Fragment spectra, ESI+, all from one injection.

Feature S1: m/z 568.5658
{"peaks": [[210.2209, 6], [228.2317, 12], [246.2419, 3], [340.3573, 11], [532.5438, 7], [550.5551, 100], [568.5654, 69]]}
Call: Probably Cer 36:0;O2, C36H73NO3, as [M+H]+. (p = 0.71). It comes off at 463 s.
Peaks: 210.2209 C14H28N+; 228.2317 C14H30NO+; 340.3573 C22H46NO+; 532.5438 C36H70NO+ (loss of 2 H2O); 550.5551 C36H72NO2+ (loss of H2O); 568.5654 C36H74NO3+ precursor

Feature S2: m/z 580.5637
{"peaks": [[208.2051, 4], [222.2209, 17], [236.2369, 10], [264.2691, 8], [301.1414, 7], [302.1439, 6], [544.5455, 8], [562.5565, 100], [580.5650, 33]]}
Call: Ion C37H74NO3+, likely [M+H]+ of C37H73NO3; structure open. A better scan would help confirm this. (p = 0.71). It comes off at 465 s.
Peaks: 208.2051 C14H26N+; 222.2209 C15H28N+; 236.2369 C16H30N+; 264.2691 C18H34N+; 544.5455 C37H70NO+ (loss of 2 H2O); 562.5565 C37H72NO2+ (loss of H2O); 580.5650 C37H74NO3+ precursor

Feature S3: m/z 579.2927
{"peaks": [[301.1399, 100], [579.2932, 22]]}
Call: Best ion formula, uncertain: C32H44NaO8+. (p = 0.84). It comes off at 469 s.
Peaks: 301.1399 C16H22NaO4+; 579.2932 C32H44NaO8+ precursor

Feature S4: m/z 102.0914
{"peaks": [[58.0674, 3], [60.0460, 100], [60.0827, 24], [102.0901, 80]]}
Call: Best ion formula, uncertain: C5H12NO+. It comes off at 475 s.

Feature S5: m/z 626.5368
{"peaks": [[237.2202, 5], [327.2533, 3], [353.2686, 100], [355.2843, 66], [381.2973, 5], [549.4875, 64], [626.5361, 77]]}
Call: Best ion formula, uncertain: C37H72NO6+. It comes off at 476 s.
Peaks: 237.2202 C16H29O+; 353.2686 C21H37O4+; 355.2843 C21H39O4+; 381.2973 C23H41O4+; 549.4875 C35H65O4+ (loss of C2H7NO2); 626.5361 C37H72NO6+ precursor

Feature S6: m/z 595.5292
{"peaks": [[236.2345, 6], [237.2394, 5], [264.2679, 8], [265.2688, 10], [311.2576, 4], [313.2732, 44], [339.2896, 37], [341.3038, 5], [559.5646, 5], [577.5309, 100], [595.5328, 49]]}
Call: Composition C37H71O5+; not identified further. A better scan would help confirm this. It comes off at 478 s.

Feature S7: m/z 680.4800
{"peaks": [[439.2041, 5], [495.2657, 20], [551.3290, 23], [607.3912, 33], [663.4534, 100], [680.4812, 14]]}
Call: Likely Tris(2,4-di-tert-butylphenyl)phosphate, CC(C)(C)c1ccc(OP(=O)(Oc2ccc(C(C)(C)C)cc2C(C)(C)C)Oc2ccc(C(C)(C)C)cc2C(C)(C)C)c(C(C)(C)C)c1 (C42H63O4P, [M+NH4]+). (p = 0.73). It comes off at 479 s.
Peaks: 439.2041 C26H32O4P+; 495.2657 C30H40O4P+; 551.3290 C34H48O4P+; 607.3912 C38H56O4P+ (loss of C4H11N); 663.4534 C42H64O4P+ (loss of NH3); 680.4812 C42H67NO4P+ precursor
Candidates for C42H63O4P [M+NH4]+, with the chance of each: Tris(2,4-di-tert-butylphenyl)phosphate, CC(C)(C)c1ccc(OP(=O)(Oc2ccc(C(C)(C)C)cc2C(C)(C)C)Oc2ccc(C(C)(C)C)cc2C(C)(C)C)c(C(C)(C)C)c1 (73%); tris(3,5-ditert-butylphenyl) phosphate, CC(C)(C)c1cc(OP(=O)(Oc2cc(C(C)(C)C)cc(C(C)(C)C)c2)Oc2cc(C(C)(C)C)cc(C(C)(C)C)c2)cc(C(C)(C)C)c1 (4%); other (23%)

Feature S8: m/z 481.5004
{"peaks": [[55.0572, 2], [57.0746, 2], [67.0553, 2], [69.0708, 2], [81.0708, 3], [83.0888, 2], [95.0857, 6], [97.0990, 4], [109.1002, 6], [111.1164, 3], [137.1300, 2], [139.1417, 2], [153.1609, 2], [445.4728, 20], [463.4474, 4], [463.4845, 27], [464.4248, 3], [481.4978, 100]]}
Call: Ion C32H65O2+, likely [M+H]+ of C32H64O2; structure open. Class: Fatty Acyls. (p = 0.79). It comes off at 480 s.
Peaks: 69.0708 C5H9+; 81.0708 C6H9+; 95.0857 C7H11+; 109.1002 C8H13+; 111.1164 C8H15+; 445.4728 C32H61+ (loss of 2 H2O); 463.4845 C32H63O+ (loss of H2O); 481.4978 C32H65O2+ precursor

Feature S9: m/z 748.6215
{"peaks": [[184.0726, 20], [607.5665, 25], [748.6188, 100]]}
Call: Probably PC O-34:0, C42H86NO7P, as [M+H]+. (p = 0.87). It comes off at 481 s.
Peaks: 184.0726 C5H15NO4P+; 607.5665 C39H75O4+; 748.6188 C42H87NO7P+ precursor

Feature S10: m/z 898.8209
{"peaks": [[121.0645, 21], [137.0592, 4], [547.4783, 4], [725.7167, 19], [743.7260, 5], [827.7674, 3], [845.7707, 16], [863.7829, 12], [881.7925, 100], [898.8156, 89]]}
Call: Losses from the precursor: NH3 to 881.7925, H2O + NH3 to 863.7829. No formula scored well. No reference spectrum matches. It comes off at 484 s.

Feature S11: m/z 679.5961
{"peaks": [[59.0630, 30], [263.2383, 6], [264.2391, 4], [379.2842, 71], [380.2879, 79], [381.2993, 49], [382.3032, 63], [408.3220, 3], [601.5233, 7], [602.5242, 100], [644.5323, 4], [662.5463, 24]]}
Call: Best ion formula, uncertain: C41H79N2O5+. Another ion of the same compound would help confirm this. (p = 0.51). It comes off at 485 s.
Peaks: 263.2383 C18H31O+; 379.2842 C23H39O4+; 381.2993 C23H41O4+; 602.5242 C39H70O4+•

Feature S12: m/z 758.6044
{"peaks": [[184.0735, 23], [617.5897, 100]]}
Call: Best ion formula, uncertain: C43H85NO7P+. (p = 0.83). It comes off at 486 s.
Peaks: 184.0735 C5H15NO4P+; 617.5897 C41H77O3+

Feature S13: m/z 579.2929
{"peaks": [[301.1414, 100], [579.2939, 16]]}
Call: Best ion formula, uncertain: C32H44NaO8+. A better scan would help confirm this. (p = 0.74). It comes off at 490 s.

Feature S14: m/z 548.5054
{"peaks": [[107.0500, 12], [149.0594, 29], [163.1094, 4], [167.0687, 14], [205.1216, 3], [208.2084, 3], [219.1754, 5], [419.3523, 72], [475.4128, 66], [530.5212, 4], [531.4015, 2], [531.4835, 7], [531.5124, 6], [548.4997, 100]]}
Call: Likely Irganox 1076, CCCCCCCCCCCCCCCCCCOC(=O)CCc1cc(C(C)(C)C)c(O)c(C(C)(C)C)c1 or a close isomer (C35H62O3, [M+NH4]+). Class: Fatty Acyls. (p = 0.77). It comes off at 492 s.
Peaks: 107.0500 C7H7O+; 149.0594 C9H9O2+; 167.0687 C9H11O3+; 219.1754 C15H23O+; 419.3523 C27H47O3+; 475.4128 C31H55O3+ (loss of C4H11N); 548.4997 C35H66NO3+ precursor
Candidates for C35H62O3 [M+NH4]+, with the chance of each: Irganox 1076, CCCCCCCCCCCCCCCCCCOC(=O)CCc1cc(C(C)(C)C)c(O)c(C(C)(C)C)c1 (77%); octadecyl 3-(2,3-ditert-butyl-4-hydroxyphenyl)propanoate, CCCCCCCCCCCCCCCCCCOC(=O)CCc1ccc(O)c(C(C)(C)C)c1C(C)(C)C (3%); other (20%)

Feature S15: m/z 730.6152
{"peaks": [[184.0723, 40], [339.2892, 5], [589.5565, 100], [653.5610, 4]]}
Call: Best ion formula, uncertain: C42H85NO6P+. Another ion of the same compound would help confirm this. (p = 0.51). It comes off at 496 s.
Peaks: 184.0723 C5H15NO4P+; 339.2892 C21H39O3+; 589.5565 C39H73O3+

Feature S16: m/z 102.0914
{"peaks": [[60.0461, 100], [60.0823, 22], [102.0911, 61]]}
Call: Best ion formula, uncertain: C5H12NO+. It comes off at 497 s.

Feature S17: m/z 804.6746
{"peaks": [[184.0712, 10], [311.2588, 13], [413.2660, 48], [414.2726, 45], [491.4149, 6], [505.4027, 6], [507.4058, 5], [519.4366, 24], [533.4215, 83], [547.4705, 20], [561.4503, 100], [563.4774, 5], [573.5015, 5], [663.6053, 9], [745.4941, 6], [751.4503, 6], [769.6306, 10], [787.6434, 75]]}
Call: Best ion formula, uncertain: C49H90NO7+. It comes off at 499 s.
Peaks: 311.2588 C19H35O3+; 413.2660 C26H37O4+; 414.2726 C26H38O4+•; 507.4058 C31H55O5+; 519.4366 C33H59O4+; 533.4215 C33H57O5+; 547.4705 C35H63O4+; 561.4503 C35H61O5+; 663.6053 C46H79O2+; 769.6306 C49H85O6+ (loss of H2O + NH3); 787.6434 C49H87O7+ (loss of NH3)

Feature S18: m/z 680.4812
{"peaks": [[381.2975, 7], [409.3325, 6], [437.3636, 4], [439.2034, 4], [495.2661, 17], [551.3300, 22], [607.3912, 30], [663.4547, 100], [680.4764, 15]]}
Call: Likely Tris(2,4-di-tert-butylphenyl)phosphate, CC(C)(C)c1ccc(OP(=O)(Oc2ccc(C(C)(C)C)cc2C(C)(C)C)Oc2ccc(C(C)(C)C)cc2C(C)(C)C)c(C(C)(C)C)c1 (C42H63O4P, [M+NH4]+). (p = 0.72). It comes off at 504 s.
Peaks: 495.2661 C30H40O4P+; 551.3300 C34H48O4P+; 607.3912 C38H56O4P+ (loss of C4H11N); 663.4547 C42H64O4P+ (loss of NH3); 680.4764 C42H67NO4P+ precursor
Candidates for C42H63O4P [M+NH4]+, with the chance of each: Tris(2,4-di-tert-butylphenyl)phosphate, CC(C)(C)c1ccc(OP(=O)(Oc2ccc(C(C)(C)C)cc2C(C)(C)C)Oc2ccc(C(C)(C)C)cc2C(C)(C)C)c(C(C)(C)C)c1 (72%); tris(3,5-ditert-butylphenyl) phosphate, CC(C)(C)c1cc(OP(=O)(Oc2cc(C(C)(C)C)cc(C(C)(C)C)c2)Oc2cc(C(C)(C)C)cc(C(C)(C)C)c2)cc(C(C)(C)C)c1 (4%); other (24%)

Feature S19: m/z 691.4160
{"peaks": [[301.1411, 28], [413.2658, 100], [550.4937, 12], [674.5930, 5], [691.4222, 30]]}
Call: Best ion formula, uncertain: C40H60NaO8+. (p = 0.59). It comes off at 504 s.

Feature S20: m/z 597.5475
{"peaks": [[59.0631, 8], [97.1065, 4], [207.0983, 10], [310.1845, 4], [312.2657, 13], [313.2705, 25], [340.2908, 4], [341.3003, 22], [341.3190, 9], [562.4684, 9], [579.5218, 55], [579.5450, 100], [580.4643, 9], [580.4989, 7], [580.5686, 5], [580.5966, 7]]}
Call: Best ion formula, uncertain: C37H73O5+. A better scan would help confirm this. It comes off at 505 s.

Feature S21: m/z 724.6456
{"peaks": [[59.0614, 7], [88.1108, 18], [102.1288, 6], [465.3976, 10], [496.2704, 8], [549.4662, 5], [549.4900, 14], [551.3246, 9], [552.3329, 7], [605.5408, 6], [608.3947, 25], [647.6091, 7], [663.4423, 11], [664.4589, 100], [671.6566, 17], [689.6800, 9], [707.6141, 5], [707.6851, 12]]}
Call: Best ion formula, uncertain: C44H86NO6+. It comes off at 506 s.

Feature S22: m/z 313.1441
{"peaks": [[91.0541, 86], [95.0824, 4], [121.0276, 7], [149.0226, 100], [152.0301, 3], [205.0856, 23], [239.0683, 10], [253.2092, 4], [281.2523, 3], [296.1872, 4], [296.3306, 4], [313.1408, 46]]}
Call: Likely Benzyl butyl phthalate, CCCCOC(=O)c1ccccc1C(=O)OCc1ccccc1 or a close isomer (C19H20O4, [M+H]+). (p = 0.81). It comes off at 507 s.
Peaks: 91.0541 C7H7+; 121.0276 C7H5O2+; 149.0226 C8H5O3+; 205.0856 C12H13O3+; 239.0683 C15H11O3+ (loss of C4H10O); 313.1408 C19H21O4+ precursor
Candidates for C19H20O4 [M+H]+, with the chance of each: Benzyl butyl phthalate, CCCCOC(=O)c1ccccc1C(=O)OCc1ccccc1 (45%); other (55%)

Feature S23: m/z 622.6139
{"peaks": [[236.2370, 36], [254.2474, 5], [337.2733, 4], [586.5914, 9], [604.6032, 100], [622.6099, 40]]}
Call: A weak lead: Cer 40:1;O2, C40H79NO3, [M+H]+. (p = 0.56). It comes off at 511 s.
Peaks: 236.2370 C16H30N+; 254.2474 C16H32NO+; 337.2733 C21H37O3+; 586.5914 C40H76NO+ (loss of 2 H2O); 604.6032 C40H78NO2+ (loss of H2O); 622.6099 C40H80NO3+ precursor

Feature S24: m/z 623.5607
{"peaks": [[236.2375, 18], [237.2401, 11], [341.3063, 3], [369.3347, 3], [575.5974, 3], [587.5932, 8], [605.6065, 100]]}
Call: Composition C39H75O5+; not identified further. Much of the strong signal is not assigned to this ion. It comes off at 511 s.

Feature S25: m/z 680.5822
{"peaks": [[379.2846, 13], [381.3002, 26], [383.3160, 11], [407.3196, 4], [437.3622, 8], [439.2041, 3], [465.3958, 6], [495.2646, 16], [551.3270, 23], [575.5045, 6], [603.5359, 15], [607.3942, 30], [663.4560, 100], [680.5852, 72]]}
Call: Composition C41H78NO6+; not identified further. Much of the strong signal is not assigned to this ion. It comes off at 513 s.

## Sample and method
Source: Aedes albopictus
Study design: Aedes albopictus were reared under short-day (diapause-inducing) or long-day (diapause-averting) photoperiod. Eggs were snap-frozen 11 days after oviposition. The study compares metabolomic and lipidomic profiles of diapausing and non-diapausing eggs.
Treatment: long day photoperiod (16h light:8h dark), non-diapause
Method: QTOF positive mode
Time: 11 days post-oviposition
Material: eggs
Dataset: Metabolomics Workbench ST000722 - GNPS - Metabolomics of Diapause in Aedes albopictus
